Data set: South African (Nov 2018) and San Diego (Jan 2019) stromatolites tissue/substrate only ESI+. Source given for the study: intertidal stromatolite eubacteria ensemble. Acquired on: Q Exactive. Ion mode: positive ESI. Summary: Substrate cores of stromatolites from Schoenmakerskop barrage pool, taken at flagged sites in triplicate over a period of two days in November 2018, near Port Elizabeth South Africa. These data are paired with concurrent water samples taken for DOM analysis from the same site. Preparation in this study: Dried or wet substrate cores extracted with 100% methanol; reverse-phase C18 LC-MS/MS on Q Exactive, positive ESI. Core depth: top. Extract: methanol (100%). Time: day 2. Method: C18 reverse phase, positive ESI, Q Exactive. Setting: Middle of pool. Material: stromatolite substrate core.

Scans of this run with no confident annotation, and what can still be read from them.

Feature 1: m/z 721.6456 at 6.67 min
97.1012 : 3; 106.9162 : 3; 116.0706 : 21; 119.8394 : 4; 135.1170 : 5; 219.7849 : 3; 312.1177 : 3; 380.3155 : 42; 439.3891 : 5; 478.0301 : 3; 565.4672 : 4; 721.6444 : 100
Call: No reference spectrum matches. Formula candidates: C44H85N2O5+ 0.74. If C44H85N2O5+: peaks explained: 380.3155 C23H42NO3+, 135.1170 C10H15+, 116.0706 C5H10NO2+.

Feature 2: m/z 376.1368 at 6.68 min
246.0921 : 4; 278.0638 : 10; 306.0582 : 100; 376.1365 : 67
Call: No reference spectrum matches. Formula candidates: C23H22NO2S+ 0.88. If right, neutral C23H21NO2S, [M+H]+. If C23H22NO2S+: main product ions: 306.0582 C18H12NO2S+, 278.0638 C17H12NOS+, 246.0921 C17H12NO+.

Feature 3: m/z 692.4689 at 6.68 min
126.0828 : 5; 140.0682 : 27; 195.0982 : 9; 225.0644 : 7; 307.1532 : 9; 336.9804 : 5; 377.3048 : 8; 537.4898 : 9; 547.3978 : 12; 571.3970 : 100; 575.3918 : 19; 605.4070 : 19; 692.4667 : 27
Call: Tentative composition C37H67NNaO9+.

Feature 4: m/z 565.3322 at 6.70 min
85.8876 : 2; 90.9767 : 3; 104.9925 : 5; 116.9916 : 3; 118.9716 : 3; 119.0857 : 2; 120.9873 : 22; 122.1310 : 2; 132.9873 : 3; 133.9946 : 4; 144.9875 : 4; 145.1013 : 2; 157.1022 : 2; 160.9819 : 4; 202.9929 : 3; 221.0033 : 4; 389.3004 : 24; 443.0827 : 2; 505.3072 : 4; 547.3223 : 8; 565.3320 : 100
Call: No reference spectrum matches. Formula candidates: C28H54O7PS+ 0.10. Precursor loses H2O to 547.3223, C6H8O6 to 389.3004. By mass alone: 145.1013 C11H13+, 119.0857 C9H11+.

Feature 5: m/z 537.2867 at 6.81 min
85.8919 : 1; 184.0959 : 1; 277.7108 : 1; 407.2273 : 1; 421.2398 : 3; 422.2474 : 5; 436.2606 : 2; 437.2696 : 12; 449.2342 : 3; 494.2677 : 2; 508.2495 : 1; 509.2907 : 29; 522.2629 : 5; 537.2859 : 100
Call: Likely formula C33H36N4O3 ([M+H]+, ion C33H37N4O3+). Likely class: Tetrapyrroles and derivatives.
Possible structures for C33H36N4O3 [M+H]+ (probability): C=Cc1c(C)c2[nH]c1=CC1=NC(=Cc3[nH]c4c(c3C)C(=O)OC(=O)C4C3N=C(C=2)C(C)C3CCC)C(CC)=C1C, p=0.14; C=Cc1c(C)c2cc3nc(c(C)c4nc(cc5[nH]c(cc1[nH]2)c(C)c5CC)C(C)=C4)C(CCC(=O)OC=O)C3C, p=0.10; C=Cc1c2[nH]c(c1C)C=C1NC(=C3CC(=O)OC(=O)c4c3[nH]c(c4C)C=c3[nH]c(c(C)c3CC)=C2)C(CC)C1C, p=0.04; other, p=0.72

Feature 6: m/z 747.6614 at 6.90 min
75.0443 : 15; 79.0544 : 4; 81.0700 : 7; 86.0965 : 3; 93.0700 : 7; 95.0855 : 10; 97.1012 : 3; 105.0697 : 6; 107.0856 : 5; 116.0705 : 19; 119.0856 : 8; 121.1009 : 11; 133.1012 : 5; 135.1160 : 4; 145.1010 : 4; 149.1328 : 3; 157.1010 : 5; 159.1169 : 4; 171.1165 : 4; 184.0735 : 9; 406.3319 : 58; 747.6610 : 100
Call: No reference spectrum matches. Formula candidates: C46H87N2O5+ 0.42. By mass alone: 121.1009 C9H13+, 119.0856 C9H11+, 116.0705 C5H10NO2+, 105.0697 C8H9+, 95.0855 C7H11+, 93.0700 C7H9+, 81.0700 C6H9+, 75.0443 C3H7O2+.

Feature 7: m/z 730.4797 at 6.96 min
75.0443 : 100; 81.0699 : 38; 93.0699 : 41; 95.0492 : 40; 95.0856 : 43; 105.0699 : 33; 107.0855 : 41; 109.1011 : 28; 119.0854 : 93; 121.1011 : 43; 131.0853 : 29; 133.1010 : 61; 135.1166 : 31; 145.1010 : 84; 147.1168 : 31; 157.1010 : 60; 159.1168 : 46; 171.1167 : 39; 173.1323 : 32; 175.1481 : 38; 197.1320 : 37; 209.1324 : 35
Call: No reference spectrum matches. Formula candidates: C42H69NO7P+ 0.39. By mass alone: 159.1168 C12H15+, 157.1010 C12H13+, 145.1010 C11H13+, 133.1010 C10H13+, 121.1011 C9H13+, 119.0854 C9H11+, 95.0856 C7H11+, 75.0443 C3H7O2+.

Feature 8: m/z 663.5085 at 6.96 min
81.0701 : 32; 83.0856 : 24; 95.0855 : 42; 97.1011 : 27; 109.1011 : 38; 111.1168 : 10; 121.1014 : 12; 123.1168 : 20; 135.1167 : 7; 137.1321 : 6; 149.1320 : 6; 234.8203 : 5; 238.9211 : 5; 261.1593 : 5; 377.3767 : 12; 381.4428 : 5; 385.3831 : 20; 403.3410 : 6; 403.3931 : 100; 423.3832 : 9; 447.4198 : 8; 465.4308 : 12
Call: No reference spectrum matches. Formula candidates: C42H67N2O4+ 0.23; C35H72N2O7P+ 0.11. By mass alone: 123.1168 C9H15+, 121.1014 C9H13+, 111.1168 C8H15+, 109.1011 C8H13+, 97.1011 C7H13+, 95.0855 C7H11+, 83.0856 C6H11+, 81.0701 C6H9+.

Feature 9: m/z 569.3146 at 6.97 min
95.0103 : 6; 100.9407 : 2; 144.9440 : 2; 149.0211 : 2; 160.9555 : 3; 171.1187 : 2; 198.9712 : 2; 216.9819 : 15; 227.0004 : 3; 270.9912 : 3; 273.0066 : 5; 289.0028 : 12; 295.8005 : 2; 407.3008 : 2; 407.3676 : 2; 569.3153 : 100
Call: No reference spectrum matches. Formula candidates: C24H50NaO13+ 0.58. If right, neutral C24H50O13, [M+Na]+. If C24H50NaO13+: fragments: 273.0066 C4H10NaO12+, 216.9819 C3H5O11+.

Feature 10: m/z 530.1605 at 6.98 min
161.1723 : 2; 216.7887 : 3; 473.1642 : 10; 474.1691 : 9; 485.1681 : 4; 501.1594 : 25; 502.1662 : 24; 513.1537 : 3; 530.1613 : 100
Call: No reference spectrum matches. Formula candidates: C30H25FNO7+ 0.22. Precursor loses CO to 502.1662.

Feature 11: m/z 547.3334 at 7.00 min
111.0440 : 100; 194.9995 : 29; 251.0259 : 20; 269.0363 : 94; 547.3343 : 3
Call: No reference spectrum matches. Formula candidates: C35H48O3P+ 0.83. If right, neutral C35H47O3P, [M+H]+. By mass alone: 111.0440 C6H7O2+.

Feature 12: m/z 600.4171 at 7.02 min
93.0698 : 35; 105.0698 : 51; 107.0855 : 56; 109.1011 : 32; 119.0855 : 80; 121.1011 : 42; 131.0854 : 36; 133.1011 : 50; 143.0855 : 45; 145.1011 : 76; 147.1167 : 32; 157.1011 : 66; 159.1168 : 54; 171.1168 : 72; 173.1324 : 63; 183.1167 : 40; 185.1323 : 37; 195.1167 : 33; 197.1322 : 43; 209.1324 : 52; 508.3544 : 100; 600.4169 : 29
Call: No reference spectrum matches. Formula candidates: C36H59NO4P+ 0.26. By mass alone: 173.1324 C13H17+, 171.1168 C13H15+, 159.1168 C12H15+, 157.1011 C12H13+, 145.1011 C11H13+, 119.0855 C9H11+, 107.0855 C8H11+, 105.0698 C8H9+.

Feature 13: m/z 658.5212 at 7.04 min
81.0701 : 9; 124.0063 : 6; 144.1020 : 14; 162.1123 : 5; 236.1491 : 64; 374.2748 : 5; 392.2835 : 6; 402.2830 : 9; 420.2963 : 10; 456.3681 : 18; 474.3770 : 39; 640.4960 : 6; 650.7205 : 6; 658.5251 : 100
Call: Tentative composition C37H72NO8+.

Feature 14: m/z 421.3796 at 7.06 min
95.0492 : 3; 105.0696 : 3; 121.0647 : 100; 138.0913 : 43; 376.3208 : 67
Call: Peaks explained: 376.3208 C24H42NO2+, 138.0913 C8H12NO+, 121.0647 C8H9O+. Likely formula C26H45NO2 ([M+NH4]+, ion C26H49N2O2+).
Possible structures for C26H45NO2 [M+NH4]+ (probability): C18 0 N-Acyl Tyramine, CCCCCCCCCCCCCCCCCC(=O)NCCc1ccc(O)cc1 (in silico), p=0.18; other, p=0.82

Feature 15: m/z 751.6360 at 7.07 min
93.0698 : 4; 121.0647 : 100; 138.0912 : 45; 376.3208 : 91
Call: The ion at 376.3208 would be the monomer if this is a proton-bound dimer. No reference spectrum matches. No formula scored well. By mass alone: 138.0912 C8H12NO+, 121.0647 C8H9O+.

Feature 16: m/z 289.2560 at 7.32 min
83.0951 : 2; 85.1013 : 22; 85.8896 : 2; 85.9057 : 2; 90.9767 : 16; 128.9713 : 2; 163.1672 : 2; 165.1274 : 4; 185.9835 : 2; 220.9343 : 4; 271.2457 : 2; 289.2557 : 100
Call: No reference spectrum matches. No formula scored well. By mass alone: 85.1013 C6H13+.

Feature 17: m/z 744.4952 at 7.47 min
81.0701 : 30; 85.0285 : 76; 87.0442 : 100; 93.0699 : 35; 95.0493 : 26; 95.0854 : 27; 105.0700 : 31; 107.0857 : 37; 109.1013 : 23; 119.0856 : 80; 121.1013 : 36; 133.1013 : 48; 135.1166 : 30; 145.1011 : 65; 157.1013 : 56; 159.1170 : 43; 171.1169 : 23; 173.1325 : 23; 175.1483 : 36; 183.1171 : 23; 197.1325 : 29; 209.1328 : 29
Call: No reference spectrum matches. Formula candidates: C43H71NO7P+ 0.41. By mass alone: 159.1170 C12H15+, 157.1013 C12H13+, 145.1011 C11H13+, 133.1013 C10H13+, 119.0856 C9H11+, 107.0857 C8H11+, 87.0442 C4H7O2+, 85.0285 C4H5O2+.

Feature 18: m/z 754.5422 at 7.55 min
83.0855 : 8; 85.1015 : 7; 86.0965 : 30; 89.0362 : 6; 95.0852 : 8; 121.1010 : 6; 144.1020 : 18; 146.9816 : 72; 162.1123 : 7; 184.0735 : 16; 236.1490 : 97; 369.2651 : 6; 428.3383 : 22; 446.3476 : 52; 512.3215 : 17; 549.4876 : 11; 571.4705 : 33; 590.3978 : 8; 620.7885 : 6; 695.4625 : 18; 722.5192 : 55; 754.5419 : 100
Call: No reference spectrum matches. No formula scored well. By mass alone: 162.1123 C7H16NO3+, 144.1020 C7H14NO2+, 121.1010 C9H13+, 95.0852 C7H11+, 86.0965 C5H12N+, 85.1015 C6H13+, 83.0855 C6H11+.

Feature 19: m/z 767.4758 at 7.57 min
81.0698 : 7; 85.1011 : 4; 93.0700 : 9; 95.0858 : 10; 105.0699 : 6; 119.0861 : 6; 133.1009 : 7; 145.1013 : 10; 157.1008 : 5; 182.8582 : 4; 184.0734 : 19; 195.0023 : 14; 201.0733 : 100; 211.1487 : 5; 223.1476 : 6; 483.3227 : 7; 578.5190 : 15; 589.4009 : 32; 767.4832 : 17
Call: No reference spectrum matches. No formula scored well. By mass alone: 157.1008 C12H13+, 145.1013 C11H13+, 133.1009 C10H13+, 119.0861 C9H11+, 105.0699 C8H9+, 95.0858 C7H11+, 93.0700 C7H9+, 81.0698 C6H9+.

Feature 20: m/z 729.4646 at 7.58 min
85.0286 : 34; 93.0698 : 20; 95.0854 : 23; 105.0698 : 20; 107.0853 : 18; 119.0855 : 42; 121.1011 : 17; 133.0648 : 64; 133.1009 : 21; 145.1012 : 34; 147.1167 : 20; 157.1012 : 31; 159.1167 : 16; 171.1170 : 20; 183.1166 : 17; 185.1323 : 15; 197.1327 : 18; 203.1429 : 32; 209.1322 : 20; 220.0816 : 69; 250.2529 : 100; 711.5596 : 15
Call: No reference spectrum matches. No formula scored well. By mass alone: 171.1170 C13H15+, 157.1012 C12H13+, 145.1012 C11H13+, 133.1009 C10H13+, 119.0855 C9H11+, 95.0854 C7H11+, 93.0698 C7H9+, 85.0286 C4H5O2+.

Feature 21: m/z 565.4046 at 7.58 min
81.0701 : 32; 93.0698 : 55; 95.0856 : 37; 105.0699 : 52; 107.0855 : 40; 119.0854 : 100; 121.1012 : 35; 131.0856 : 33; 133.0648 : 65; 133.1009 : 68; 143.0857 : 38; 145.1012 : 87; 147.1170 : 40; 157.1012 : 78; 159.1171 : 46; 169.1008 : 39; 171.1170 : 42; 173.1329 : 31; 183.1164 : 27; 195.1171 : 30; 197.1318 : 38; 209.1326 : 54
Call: Peaks explained: 157.1012 C12H13+, 145.1012 C11H13+, 133.1009 C10H13+, 133.0648 C9H9O+, 119.0854 C9H11+, 93.0698 C7H9+. Tentatively CC(C#CC1=C(C)CC(O)CC1(C)C)=CC=CC(C)=CC=CC=C(C)C=CC=C(C)C#CC1C(C)=CC(O)CC1(C)C or a related isomer (C40H52O2, [M+H]+). Likely class: Prenol lipids.
Possible structures (probability): violaxanthin, CC(C=CC=C(C)C=CC12OC1(C)CC(O)CC2(C)C)=CC=CC=C(C)C=CC=C(C)C=CC12OC1(C)CC(O)CC2(C)C as [M+H-2H2O]+, p=0.05; CC(C#CC1=C(C)CC(O)CC1(C)C)=CC=CC(C)=CC=CC=C(C)C=CC=C(C)C#CC1C(C)=CC(O)CC1(C)C as [M+H]+, p=0.05; other, p=0.90

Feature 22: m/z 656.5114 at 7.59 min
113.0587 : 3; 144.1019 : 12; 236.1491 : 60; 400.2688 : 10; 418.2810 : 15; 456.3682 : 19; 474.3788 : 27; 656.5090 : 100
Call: Likely formula C37H69NO8 ([M+H]+, ion C37H70NO8+).
